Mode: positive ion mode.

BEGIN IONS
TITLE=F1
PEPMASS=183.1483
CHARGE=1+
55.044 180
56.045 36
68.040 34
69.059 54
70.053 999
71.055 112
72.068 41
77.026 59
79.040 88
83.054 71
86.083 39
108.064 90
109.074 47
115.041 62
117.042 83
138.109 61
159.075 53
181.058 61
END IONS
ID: Likely formula C10H18N2O ([M+H]+, ion C10H19N2O+). A better scan would help confirm this. Observed at 71 s.

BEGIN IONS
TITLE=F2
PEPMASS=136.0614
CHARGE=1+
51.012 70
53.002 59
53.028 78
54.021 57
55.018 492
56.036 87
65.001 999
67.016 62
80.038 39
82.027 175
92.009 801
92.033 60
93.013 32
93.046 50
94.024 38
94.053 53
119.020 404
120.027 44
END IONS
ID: Tentative composition C5H6N5+. A better scan would help confirm this. Some main peaks are unassigned, so the spectrum may be mixed. Observed at 69 s.

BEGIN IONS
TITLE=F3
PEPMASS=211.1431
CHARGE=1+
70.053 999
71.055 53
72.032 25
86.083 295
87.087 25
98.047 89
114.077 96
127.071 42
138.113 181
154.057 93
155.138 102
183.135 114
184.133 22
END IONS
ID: Likely formula C11H18N2O2 ([M+H]+, ion C11H19N2O2+). A better scan would help confirm this. Observed at 70 s.

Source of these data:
Organism or sample type: Antarctic bacteria
Acquired on: Agilent QTOF
Run details: treatment: sodium nitroprusside (SNP); medium: GYA
Project: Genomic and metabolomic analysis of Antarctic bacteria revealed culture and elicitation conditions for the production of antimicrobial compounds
